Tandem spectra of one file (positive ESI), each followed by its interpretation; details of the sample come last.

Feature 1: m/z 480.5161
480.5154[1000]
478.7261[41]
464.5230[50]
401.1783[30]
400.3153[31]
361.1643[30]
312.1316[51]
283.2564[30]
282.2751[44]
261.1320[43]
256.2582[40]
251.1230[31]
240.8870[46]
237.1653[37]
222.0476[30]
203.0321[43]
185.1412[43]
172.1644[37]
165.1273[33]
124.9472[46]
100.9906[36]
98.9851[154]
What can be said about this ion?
Ion formula probably C32H66NO+. This scan alone may not settle the call. Elutes at 564 s.

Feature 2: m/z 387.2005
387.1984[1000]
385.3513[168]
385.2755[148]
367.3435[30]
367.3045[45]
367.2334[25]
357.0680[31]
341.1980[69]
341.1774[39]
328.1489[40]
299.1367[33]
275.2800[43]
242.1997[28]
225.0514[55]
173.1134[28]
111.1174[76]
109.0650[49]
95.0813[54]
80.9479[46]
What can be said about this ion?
By mass alone: 111.1174 C8H15+, 109.0650 C7H9O+. Elutes at 565 s.

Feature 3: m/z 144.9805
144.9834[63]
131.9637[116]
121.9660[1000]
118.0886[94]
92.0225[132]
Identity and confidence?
Ion formula probably C2H7ClO3P+. This scan alone may not settle the call. Some main peaks are unassigned, so the spectrum may be mixed. Elutes at 565 s.

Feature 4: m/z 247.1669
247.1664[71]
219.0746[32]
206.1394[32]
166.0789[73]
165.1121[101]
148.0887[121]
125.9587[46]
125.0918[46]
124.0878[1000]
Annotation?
Ion formula C12H19N6+; adduct and structure open. This scan alone may not settle the call. Elutes at 572 s.

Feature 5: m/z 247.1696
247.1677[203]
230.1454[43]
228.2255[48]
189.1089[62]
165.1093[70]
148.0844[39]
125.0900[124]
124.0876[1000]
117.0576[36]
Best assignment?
Ion formula probably C16H23O2+. This scan alone may not settle the call. Elutes at 573 s.

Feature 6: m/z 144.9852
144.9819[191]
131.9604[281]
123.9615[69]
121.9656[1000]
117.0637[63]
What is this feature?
Reads as inorganic or metal-containing ion. This scan alone may not settle the call. Elutes at 576 s.

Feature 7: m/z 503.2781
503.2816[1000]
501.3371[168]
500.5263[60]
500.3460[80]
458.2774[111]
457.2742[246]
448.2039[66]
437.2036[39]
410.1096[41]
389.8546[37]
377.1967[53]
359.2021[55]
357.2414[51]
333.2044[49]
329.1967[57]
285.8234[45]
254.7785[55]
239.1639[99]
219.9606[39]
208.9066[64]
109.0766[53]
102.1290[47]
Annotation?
Neutral losses: CH2O2 to 457.2742. By mass alone: 109.0766 C6H9N2+. Elutes at 577 s.

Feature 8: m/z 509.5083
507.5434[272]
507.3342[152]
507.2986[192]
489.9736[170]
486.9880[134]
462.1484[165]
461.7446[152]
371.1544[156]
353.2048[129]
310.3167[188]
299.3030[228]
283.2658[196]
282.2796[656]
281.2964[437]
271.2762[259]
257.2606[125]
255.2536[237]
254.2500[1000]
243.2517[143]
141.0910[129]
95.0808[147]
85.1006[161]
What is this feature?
By mass alone: 141.0910 C8H13O2+, 85.1006 C6H13+. Elutes at 579 s.

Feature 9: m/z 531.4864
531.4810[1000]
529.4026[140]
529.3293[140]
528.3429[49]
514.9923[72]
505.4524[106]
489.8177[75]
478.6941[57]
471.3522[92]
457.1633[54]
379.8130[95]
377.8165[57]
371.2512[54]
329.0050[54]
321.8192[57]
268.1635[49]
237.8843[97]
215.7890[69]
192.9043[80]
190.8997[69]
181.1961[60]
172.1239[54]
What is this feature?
Ion formula C32H64N2NaO2+; adduct and structure open. Another ion of the same compound would help confirm this. Elutes at 580 s.

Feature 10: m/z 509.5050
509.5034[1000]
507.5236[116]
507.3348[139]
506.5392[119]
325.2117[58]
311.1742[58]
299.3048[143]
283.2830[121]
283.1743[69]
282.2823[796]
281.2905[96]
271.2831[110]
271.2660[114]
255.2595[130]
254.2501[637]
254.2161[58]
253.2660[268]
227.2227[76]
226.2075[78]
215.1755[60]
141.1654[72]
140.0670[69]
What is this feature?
Ion formula probably C32H65N2O2+. This scan alone may not settle the call. Elutes at 581 s.

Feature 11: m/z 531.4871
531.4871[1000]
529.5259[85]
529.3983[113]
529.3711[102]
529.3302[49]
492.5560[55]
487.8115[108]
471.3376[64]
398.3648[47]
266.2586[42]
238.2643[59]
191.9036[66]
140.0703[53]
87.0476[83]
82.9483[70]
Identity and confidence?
Ion formula C32H64N2NaO2+; adduct and structure open. Another ion of the same compound would help confirm this. Elutes at 581 s.

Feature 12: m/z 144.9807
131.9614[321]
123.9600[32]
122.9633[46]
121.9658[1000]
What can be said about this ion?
Reads as inorganic or metal-containing ion. Elutes at 581 s.

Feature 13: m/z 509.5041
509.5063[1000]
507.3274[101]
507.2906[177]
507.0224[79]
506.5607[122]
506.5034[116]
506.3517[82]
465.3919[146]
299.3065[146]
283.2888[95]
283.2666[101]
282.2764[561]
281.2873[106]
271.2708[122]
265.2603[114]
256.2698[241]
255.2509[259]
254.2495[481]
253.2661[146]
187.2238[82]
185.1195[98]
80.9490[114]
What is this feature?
Ion formula probably C32H65N2O2+. This scan alone may not settle the call. Elutes at 582 s.

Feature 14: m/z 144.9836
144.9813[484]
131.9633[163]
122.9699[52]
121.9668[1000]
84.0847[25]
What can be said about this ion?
Ion formula probably C5H2N2NaS+. This scan alone may not settle the call. Some main peaks are unassigned, so the spectrum may be mixed. Elutes at 584 s.

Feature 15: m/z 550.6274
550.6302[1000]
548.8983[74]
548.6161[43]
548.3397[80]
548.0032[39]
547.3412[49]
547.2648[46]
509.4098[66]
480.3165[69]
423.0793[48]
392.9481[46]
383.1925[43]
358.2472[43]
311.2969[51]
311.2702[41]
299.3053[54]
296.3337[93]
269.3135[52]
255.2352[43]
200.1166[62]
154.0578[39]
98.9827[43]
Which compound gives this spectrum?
Ion formula probably C38H80N+. Elutes at 585 s.

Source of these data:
Organism or sample type: Homo sapiens
Mass spectrometer: maXis
Study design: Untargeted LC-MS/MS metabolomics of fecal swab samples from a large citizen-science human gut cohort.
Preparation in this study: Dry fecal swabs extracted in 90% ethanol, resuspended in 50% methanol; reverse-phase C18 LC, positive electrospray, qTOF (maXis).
Material: feces
Clinical group: unhealthy (not otherwise specified)
Extract: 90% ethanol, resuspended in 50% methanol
Title: AmericanGut3K dataset
Accession: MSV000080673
